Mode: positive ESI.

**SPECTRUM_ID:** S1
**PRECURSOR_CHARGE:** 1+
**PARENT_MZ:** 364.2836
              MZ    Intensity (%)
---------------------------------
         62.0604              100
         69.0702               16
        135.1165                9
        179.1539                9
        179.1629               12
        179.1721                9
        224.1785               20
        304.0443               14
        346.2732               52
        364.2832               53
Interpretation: Tentatively the lipid NAE 20:4;O (C22H37NO3, [M+H]+). (p = 0.51). It comes off at 15.0 min.
Assigned peaks: m/z 62.0604 C2H8NO+; m/z 69.0702 C5H9+; m/z 135.1165 C10H15+; m/z 346.2732 C22H36NO2+ (H2O lost); m/z 364.2832 C22H38NO3+ (precursor)

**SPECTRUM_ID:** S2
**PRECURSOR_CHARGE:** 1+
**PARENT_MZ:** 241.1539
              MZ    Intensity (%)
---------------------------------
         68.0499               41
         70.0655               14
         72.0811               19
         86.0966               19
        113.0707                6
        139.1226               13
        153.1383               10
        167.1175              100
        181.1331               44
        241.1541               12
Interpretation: Likely formula C12H20N2O3 ([M+H]+, ion C12H21N2O3+). Likely class: Carboxylic acids and derivatives. (p = 0.71). It comes off at 14.1 min.
Assigned peaks: m/z 68.0499 C4H6N+; m/z 70.0655 C4H8N+; m/z 72.0811 C4H10N+; m/z 86.0966 C5H12N+; m/z 113.0707 C5H9N2O+; m/z 139.1226 C8H15N2+; m/z 153.1383 C9H17N2+ (C3H4O3 lost); m/z 167.1175 C9H15N2O+ (C3H6O2 lost); m/z 181.1331 C10H17N2O+ (C2H4O2 lost); m/z 241.1541 C12H21N2O3+ (precursor)

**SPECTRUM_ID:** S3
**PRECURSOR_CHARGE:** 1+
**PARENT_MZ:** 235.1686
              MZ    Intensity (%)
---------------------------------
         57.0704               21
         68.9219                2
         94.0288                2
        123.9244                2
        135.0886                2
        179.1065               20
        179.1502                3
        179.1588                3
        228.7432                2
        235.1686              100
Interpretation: [M+H]+ of C15H22O2; a weak lead is 3,5-Ditert-butyl-4-hydroxybenzaldehyde, CC(C)(C)c1cc(C=O)cc(C(C)(C)C)c1O or something close to it. (p = 0.60). It comes off at 15.1 min.
Assigned peaks: m/z 57.0704 C4H9+; m/z 179.1065 C11H15O2+ (C4H8 lost); m/z 235.1686 C15H23O2+ (precursor)
Candidates for C15H22O2 [M+H]+, with the chance of each: 3,5-Ditert-butyl-4-hydroxybenzaldehyde, CC(C)(C)c1cc(C=O)cc(C(C)(C)C)c1O, p=39%; 3,5-Di-tert-butylsalicylaldehyde, CC(C)(C)c1cc(C=O)c(O)c(C(C)(C)C)c1, p=8%; not listed, p=53%

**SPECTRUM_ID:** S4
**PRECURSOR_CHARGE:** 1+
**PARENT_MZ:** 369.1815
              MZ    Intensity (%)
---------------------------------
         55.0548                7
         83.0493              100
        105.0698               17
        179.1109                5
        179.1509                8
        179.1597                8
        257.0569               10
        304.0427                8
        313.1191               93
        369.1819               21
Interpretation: Losses from the precursor: C4H8 to 313.1191. Small ions: 105.0698 C8H9+, 83.0493 C5H7O+. Formula candidates: C19H30O5P+ (43% of fragment height). It comes off at 14.7 min.

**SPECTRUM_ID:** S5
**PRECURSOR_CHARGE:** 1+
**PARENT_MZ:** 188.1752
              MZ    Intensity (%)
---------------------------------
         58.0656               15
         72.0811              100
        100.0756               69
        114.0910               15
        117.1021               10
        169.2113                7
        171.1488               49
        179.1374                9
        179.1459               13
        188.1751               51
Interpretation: [M+H]+ of C9H21N3O; a weak lead is N8-Acetylspermidine, CC(=O)NCCCCNCCCN or something close to it. Likely class: Carboximidic acids and derivatives. (p = 0.70). It comes off at 15.0 min.
Assigned peaks: m/z 58.0656 C3H8N+; m/z 72.0811 C4H10N+; m/z 100.0756 C5H10NO+ (C4H12N2 lost); m/z 114.0910 C6H12NO+ (C3H10N2 lost); m/z 117.1021 C5H13N2O+ (C4H9N lost); m/z 171.1488 C9H19N2O+ (NH3 lost); m/z 188.1751 C9H22N3O+ (precursor)
Candidates for C9H21N3O [M+H]+, with the chance of each: N1-Acetylspermidine, CC(=O)NCCCNCCCCN, p=30%; N8-Acetylspermidine, CC(=O)NCCCCNCCCN, p=6%; not listed, p=64%

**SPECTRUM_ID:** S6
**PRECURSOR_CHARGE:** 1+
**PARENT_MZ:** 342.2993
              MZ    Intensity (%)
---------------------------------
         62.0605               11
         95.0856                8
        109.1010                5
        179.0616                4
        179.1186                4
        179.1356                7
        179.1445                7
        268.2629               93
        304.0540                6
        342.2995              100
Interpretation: Likely formula C20H39NO3 ([M+H]+, ion C20H40NO3+). (p = 0.80). It comes off at 14.8 min.
Assigned peaks: m/z 62.0605 C2H8NO+; m/z 95.0856 C7H11+; m/z 109.1010 C8H13+; m/z 268.2629 C17H34NO+ (C3H6O2 lost); m/z 342.2995 C20H40NO3+ (precursor)

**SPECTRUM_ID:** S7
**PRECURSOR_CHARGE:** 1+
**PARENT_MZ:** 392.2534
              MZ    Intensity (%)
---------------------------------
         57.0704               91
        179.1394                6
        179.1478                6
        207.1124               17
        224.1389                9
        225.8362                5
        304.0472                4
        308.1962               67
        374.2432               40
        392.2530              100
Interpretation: Likely formula C21H33N3O4 ([M+H]+, ion C21H34N3O4+). (p = 0.73). It comes off at 14.1 min.
Assigned peaks: m/z 57.0704 C4H9+; m/z 179.1394 C7H19N2O3+; m/z 207.1124 C11H15N2O2+; m/z 224.1389 C11H18N3O2+; m/z 308.1962 C16H26N3O3+ (C5H8O lost); m/z 374.2432 C21H32N3O3+ (H2O lost); m/z 392.2530 C21H34N3O4+ (precursor)
Candidates for C21H33N3O4 [M+H]+, with the chance of each: CC(C)(C)C(=O)Nc1cc(NC(=O)C(C)(C)C)c(O)c(NC(=O)C(C)(C)C)c1 (in silico), p=19%; not listed, p=81%

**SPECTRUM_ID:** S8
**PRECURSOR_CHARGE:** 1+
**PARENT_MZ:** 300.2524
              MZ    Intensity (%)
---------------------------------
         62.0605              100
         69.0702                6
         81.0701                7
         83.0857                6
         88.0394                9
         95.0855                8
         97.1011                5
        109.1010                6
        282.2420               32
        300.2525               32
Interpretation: Tentatively the lipid NAE 15:1;O (C17H33NO3, [M+H]+). (p = 0.73). It comes off at 14.1 min.
Assigned peaks: m/z 62.0605 C2H8NO+; m/z 69.0702 C5H9+; m/z 81.0701 C6H9+; m/z 83.0857 C6H11+; m/z 88.0394 C3H6NO2+; m/z 95.0855 C7H11+; m/z 97.1011 C7H13+; m/z 109.1010 C8H13+; m/z 282.2420 C17H32NO2+ (H2O lost); m/z 300.2525 C17H34NO3+ (precursor)

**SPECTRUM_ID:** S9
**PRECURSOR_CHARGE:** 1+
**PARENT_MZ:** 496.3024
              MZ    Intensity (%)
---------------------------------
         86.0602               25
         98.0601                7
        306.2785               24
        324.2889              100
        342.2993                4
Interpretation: Likely formula C23H46NO8P ([M+H]+, ion C23H47NO8P+). Likely class: Glycerophospholipids. (p = 0.77). It comes off at 14.0 min.
Assigned peaks: m/z 86.0602 C4H8NO+; m/z 98.0601 C5H8NO+; m/z 306.2785 C20H36NO+; m/z 324.2889 C20H38NO2+; m/z 342.2993 C20H40NO3+

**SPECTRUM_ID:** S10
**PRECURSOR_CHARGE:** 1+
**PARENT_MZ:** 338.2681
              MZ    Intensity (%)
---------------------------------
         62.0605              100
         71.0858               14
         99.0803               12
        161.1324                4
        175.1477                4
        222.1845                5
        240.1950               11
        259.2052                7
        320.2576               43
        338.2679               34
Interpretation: Tentatively the lipid NAE 18:3;O (C20H35NO3, [M+H]+). (p = 0.67). It comes off at 14.0 min.
Assigned peaks: m/z 62.0605 C2H8NO+; m/z 71.0858 C5H11+; m/z 99.0803 C6H11O+; m/z 161.1324 C12H17+; m/z 175.1477 C13H19+; m/z 222.1845 C14H24NO+; m/z 240.1950 C14H26NO2+ (C6H10O lost); m/z 259.2052 C18H27O+ (C2H9NO2 lost); m/z 320.2576 C20H34NO2+ (H2O lost); m/z 338.2679 C20H36NO3+ (precursor)

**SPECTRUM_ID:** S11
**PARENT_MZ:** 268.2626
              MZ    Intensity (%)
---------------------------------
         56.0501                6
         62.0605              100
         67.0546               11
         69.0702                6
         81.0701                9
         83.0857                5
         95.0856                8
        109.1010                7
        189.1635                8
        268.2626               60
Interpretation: Likely formula C17H33NO ([M+H]+, ion C17H34NO+). (p = 0.81). It comes off at 14.1 min.
Assigned peaks: m/z 56.0501 C3H6N+; m/z 62.0605 C2H8NO+; m/z 67.0546 C5H7+; m/z 69.0702 C5H9+; m/z 81.0701 C6H9+; m/z 83.0857 C6H11+; m/z 95.0856 C7H11+; m/z 109.1010 C8H13+; m/z 268.2626 C17H34NO+ (precursor)

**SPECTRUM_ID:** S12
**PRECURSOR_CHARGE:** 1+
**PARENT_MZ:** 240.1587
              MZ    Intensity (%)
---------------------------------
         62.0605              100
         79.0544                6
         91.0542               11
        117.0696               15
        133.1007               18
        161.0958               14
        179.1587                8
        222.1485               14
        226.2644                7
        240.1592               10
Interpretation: Tentatively the lipid NAE 11:3;O (C13H21NO3, [M+H]+). (p = 0.74). It comes off at 14.2 min.
Assigned peaks: m/z 62.0605 C2H8NO+; m/z 79.0544 C6H7+; m/z 91.0542 C7H7+; m/z 117.0696 C9H9+; m/z 133.1007 C10H13+; m/z 161.0958 C11H13O+ (C2H9NO2 lost); m/z 222.1485 C13H20NO2+ (H2O lost); m/z 240.1592 C13H22NO3+ (precursor)

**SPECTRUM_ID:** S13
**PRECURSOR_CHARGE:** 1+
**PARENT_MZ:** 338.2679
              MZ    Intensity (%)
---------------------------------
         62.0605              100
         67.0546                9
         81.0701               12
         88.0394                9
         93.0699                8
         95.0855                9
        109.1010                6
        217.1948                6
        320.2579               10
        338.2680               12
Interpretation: Tentatively the lipid NAE 18:3;O (C20H35NO3, [M+H]+). (p = 0.83). It comes off at 14.5 min.
Assigned peaks: m/z 62.0605 C2H8NO+; m/z 67.0546 C5H7+; m/z 81.0701 C6H9+; m/z 88.0394 C3H6NO2+; m/z 93.0699 C7H9+; m/z 95.0855 C7H11+; m/z 109.1010 C8H13+; m/z 217.1948 C16H25+; m/z 320.2579 C20H34NO2+ (H2O lost); m/z 338.2680 C20H36NO3+ (precursor)

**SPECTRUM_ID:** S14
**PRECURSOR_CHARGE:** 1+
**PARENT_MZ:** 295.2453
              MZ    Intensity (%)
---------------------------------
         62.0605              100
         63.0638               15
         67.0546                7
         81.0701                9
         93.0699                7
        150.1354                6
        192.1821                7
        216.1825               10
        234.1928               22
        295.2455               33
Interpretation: Ion formula probably C18H32NO2+. What was isolated is the M+1 isotope of that ion. (p = 0.90). It comes off at 15.0 min.

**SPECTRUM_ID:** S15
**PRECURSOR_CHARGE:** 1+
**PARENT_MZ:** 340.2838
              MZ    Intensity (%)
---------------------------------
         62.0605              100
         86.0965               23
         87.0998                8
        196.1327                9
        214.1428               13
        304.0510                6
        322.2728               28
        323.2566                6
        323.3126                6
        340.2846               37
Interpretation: Tentatively the lipid NAE 18:2;O (C20H37NO3, [M+H]+). (p = 0.52). It comes off at 14.7 min.
Assigned peaks: m/z 62.0605 C2H8NO+; m/z 86.0965 C5H12N+; m/z 196.1327 C11H18NO2+; m/z 214.1428 C11H20NO3+; m/z 322.2728 C20H36NO2+ (H2O lost); m/z 323.2566 C20H35O3+ (NH3 lost); m/z 340.2846 C20H38NO3+ (precursor)

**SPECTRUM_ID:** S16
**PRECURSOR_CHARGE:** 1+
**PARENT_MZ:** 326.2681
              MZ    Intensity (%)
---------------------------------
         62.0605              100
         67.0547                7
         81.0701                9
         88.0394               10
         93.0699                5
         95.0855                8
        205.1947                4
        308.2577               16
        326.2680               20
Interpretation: Tentatively the lipid NAE 17:2;O (C19H35NO3, [M+H]+). (p = 0.54). It comes off at 14.6 min.
Assigned peaks: m/z 62.0605 C2H8NO+; m/z 67.0547 C5H7+; m/z 81.0701 C6H9+; m/z 88.0394 C3H6NO2+; m/z 93.0699 C7H9+; m/z 95.0855 C7H11+; m/z 205.1947 C15H25+; m/z 308.2577 C19H34NO2+ (H2O lost); m/z 326.2680 C19H36NO3+ (precursor)

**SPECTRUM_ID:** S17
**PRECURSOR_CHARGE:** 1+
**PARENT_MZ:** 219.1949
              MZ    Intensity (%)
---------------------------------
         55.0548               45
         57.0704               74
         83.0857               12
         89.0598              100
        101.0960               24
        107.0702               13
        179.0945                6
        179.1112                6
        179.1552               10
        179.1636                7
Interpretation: Tentatively 1-[2-(2-butoxyethoxy)ethoxy]butane, CCCCOCCOCCOCCCC (C12H26O3, [M+H]+). Likely class: Organooxygen compounds. (p = 0.70). It comes off at 13.9 min.
Assigned peaks: m/z 55.0548 C4H7+; m/z 57.0704 C4H9+; m/z 83.0857 C6H11+; m/z 101.0960 C6H13O+; m/z 107.0702 C4H11O3+
Candidates for C12H26O3 [M+H]+, with the chance of each: 1-[2-(2-butoxyethoxy)ethoxy]butane, CCCCOCCOCCOCCCC, p=70%; not listed, p=30%

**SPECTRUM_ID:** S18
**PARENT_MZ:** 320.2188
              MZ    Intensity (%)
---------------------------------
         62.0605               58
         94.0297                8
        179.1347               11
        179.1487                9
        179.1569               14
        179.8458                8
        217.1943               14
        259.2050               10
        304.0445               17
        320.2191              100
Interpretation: The ion is C17H31NNaO3+. This ion alone may not settle the call. It comes off at 14.5 min.

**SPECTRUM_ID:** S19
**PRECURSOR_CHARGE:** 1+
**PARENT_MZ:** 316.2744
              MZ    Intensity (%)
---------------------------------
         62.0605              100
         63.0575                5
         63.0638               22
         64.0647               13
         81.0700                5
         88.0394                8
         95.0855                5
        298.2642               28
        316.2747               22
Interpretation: Losses from the precursor: H2O to 298.2642. Small ions: 88.0394 C3H6NO2+. It comes off at 14.7 min.

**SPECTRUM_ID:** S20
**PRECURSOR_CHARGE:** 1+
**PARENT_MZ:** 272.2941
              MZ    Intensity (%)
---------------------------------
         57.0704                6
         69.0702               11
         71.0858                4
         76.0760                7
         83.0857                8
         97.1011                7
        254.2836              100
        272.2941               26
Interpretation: Tentatively the lipid SPB 17:0;O (C17H37NO, [M+H]+). (p = 0.80). It comes off at 15.1 min.
Assigned peaks: m/z 57.0704 C4H9+; m/z 69.0702 C5H9+; m/z 71.0858 C5H11+; m/z 76.0760 C3H10NO+; m/z 83.0857 C6H11+; m/z 97.1011 C7H13+; m/z 254.2836 C17H36N+ (H2O lost); m/z 272.2941 C17H38NO+ (precursor)

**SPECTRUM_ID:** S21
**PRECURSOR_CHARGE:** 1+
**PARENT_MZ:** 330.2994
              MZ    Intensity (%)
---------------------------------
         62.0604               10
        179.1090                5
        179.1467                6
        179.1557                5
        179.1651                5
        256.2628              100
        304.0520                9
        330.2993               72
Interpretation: Ion formula probably C19H40NO3+. (p = 0.79). It comes off at 14.9 min.
Assigned peaks: m/z 62.0604 C2H8NO+; m/z 256.2628 C16H34NO+ (C3H6O2 lost); m/z 330.2993 C19H40NO3+ (precursor)

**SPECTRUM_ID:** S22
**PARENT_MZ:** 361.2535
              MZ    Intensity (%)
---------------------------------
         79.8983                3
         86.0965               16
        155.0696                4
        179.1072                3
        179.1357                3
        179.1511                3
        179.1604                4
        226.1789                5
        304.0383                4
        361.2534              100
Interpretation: Small ions: 155.0696 C8H11O3+, 86.0965 C5H12N+. Possible markers: 86.0965 (leucine or isoleucine immonium). It comes off at 13.9 min.

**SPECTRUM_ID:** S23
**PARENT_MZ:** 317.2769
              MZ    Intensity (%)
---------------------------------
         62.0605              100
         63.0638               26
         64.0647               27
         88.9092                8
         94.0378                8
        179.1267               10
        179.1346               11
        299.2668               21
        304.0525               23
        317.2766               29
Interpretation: Losses from the precursor: H2O to 299.2668. It comes off at 14.8 min.

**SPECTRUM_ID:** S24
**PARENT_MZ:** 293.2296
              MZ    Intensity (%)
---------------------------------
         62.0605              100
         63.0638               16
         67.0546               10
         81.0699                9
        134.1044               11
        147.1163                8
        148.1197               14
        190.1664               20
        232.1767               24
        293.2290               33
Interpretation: The ion is C18H30NO2+. What was isolated is the M+1 isotope of that ion. (p = 0.94). It comes off at 14.1 min.

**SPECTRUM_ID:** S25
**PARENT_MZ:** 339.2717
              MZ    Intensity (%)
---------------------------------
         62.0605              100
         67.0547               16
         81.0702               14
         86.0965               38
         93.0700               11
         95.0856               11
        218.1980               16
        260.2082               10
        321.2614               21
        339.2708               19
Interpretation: Tentatively the lipid NAE 18:3;O (C20H35NO3, [M+H]+). What was isolated is the M+1 isotope of that ion. (p = 0.54). It comes off at 14.8 min.

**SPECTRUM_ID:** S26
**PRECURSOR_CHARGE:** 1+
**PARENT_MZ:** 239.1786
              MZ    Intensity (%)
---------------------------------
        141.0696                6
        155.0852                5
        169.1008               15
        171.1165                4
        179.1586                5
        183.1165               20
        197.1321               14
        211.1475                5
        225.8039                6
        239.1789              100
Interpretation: Ion formula probably C18H23+. (p = 0.61). It comes off at 15.0 min.
Assigned peaks: m/z 141.0696 C11H9+ (C7H14 lost); m/z 155.0852 C12H11+ (C6H12 lost); m/z 169.1008 C13H13+ (C5H10 lost); m/z 171.1165 C13H15+ (C5H8 lost); m/z 183.1165 C14H15+ (C4H8 lost); m/z 197.1321 C15H17+ (C3H6 lost); m/z 211.1475 C16H19+ (C2H4 lost); m/z 239.1789 C18H23+ (precursor)

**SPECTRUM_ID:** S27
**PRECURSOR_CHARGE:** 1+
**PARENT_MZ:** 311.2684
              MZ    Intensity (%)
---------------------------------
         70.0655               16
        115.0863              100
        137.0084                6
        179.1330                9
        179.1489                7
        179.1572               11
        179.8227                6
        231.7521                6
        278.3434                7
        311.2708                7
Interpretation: Ion formula probably C18H35N2O2+. (p = 0.60). It comes off at 15.0 min.
Assigned peaks: m/z 70.0655 C4H8N+; m/z 115.0863 C5H11N2O+; m/z 311.2708 C18H35N2O2+ (precursor)

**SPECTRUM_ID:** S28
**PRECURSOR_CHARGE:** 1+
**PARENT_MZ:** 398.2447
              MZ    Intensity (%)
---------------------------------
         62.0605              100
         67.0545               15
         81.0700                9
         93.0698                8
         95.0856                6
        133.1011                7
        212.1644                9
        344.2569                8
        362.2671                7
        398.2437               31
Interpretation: Small ions: 133.1011 C10H13+, 95.0856 C7H11+, 93.0698 C7H9+, 81.0700 C6H9+, 67.0545 C5H7+. It comes off at 14.1 min.

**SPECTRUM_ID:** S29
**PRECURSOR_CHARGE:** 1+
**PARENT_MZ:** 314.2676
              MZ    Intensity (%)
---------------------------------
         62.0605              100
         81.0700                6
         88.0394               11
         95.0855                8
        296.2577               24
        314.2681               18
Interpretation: Likely formula C18H35NO3 ([M+H]+, ion C18H36NO3+). Likely class: Organonitrogen compounds. (p = 0.94). It comes off at 14.8 min.
Assigned peaks: m/z 62.0605 C2H8NO+; m/z 81.0700 C6H9+; m/z 88.0394 C3H6NO2+; m/z 95.0855 C7H11+; m/z 296.2577 C18H34NO2+ (H2O lost); m/z 314.2681 C18H36NO3+ (precursor)

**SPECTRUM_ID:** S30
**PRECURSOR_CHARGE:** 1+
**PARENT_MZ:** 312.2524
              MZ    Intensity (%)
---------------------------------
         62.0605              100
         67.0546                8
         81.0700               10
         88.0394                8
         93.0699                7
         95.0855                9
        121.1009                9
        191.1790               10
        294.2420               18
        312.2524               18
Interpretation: Tentatively the lipid NAE 16:2;O (C18H33NO3, [M+H]+). (p = 0.61). It comes off at 14.0 min.
Assigned peaks: m/z 62.0605 C2H8NO+; m/z 67.0546 C5H7+; m/z 81.0700 C6H9+; m/z 88.0394 C3H6NO2+; m/z 93.0699 C7H9+; m/z 95.0855 C7H11+; m/z 121.1009 C9H13+; m/z 191.1790 C14H23+; m/z 294.2420 C18H32NO2+ (H2O lost); m/z 312.2524 C18H34NO3+ (precursor)

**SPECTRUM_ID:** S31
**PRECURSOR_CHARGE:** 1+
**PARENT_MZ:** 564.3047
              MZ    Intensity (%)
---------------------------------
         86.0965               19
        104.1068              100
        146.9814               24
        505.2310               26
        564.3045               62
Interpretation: Tentatively the lipid LPC 20:5 (C28H48NO7P, [M+Na]+). (p = 0.51). It comes off at 14.6 min.
Assigned peaks: m/z 86.0965 C5H12N+; m/z 104.1068 C5H14NO+; m/z 146.9814 C2H5NaO4P+; m/z 505.2310 C25H39NaO7P+ (C3H9N lost); m/z 564.3045 C28H48NNaO7P+ (precursor)

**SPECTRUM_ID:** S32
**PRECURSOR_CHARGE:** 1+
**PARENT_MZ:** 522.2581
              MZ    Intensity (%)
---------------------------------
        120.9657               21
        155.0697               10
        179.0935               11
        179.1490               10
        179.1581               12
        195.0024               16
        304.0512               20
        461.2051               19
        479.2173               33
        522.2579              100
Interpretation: Likely the lipid LPE 20:5 (C25H42NO7P, [M+Na]+). This ion alone may not settle the call. (p = 0.79). It comes off at 14.4 min.
Assigned peaks: m/z 155.0697 C8H11O3+; m/z 179.0935 C10H13NO2+•; m/z 195.0024 C3H9NaO6P+; m/z 461.2051 C23H35NaO6P+ (C2H7NO lost); m/z 479.2173 C23H37NaO7P+ (C2H5N lost); m/z 522.2579 C25H42NNaO7P+ (precursor)

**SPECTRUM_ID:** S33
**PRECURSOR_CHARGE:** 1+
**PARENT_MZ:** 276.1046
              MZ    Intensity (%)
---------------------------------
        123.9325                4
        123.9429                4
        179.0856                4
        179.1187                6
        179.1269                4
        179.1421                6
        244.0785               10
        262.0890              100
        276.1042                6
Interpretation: Losses from the precursor: CH4O to 244.0785. Formula candidates: C15H18NO2S+ (37% of fragment height). If right, neutral C15H17NO2S, [M+H]+. Under C15H18NO2S+: peaks explained: 262.0890 C14H16NO2S+, 244.0785 C14H14NOS+, 179.0856 C14H11+. It comes off at 14.5 min.

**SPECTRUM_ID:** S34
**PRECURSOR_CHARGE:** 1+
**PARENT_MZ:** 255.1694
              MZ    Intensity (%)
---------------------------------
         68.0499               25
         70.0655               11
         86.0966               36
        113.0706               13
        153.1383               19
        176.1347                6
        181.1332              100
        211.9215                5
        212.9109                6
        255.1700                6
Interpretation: Formula candidates: C13H23N2O3+ (56% of fragment height). Under C13H23N2O3+: main product ions: 181.1332 C10H17N2O+, 153.1383 C9H17N2+, 113.0706 C5H9N2O+, 86.0966 C5H12N+, 70.0655 C4H8N+, 68.0499 C4H6N+. It comes off at 14.8 min.

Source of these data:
Sample metadata: method: positive ionization, MS/MS, C18 HPLC-HRMS; run type: pooled QC
Study: Comparative metabolomics with Metaboseek reveals functions of peroxisomal alpha-oxidation in C. elegans
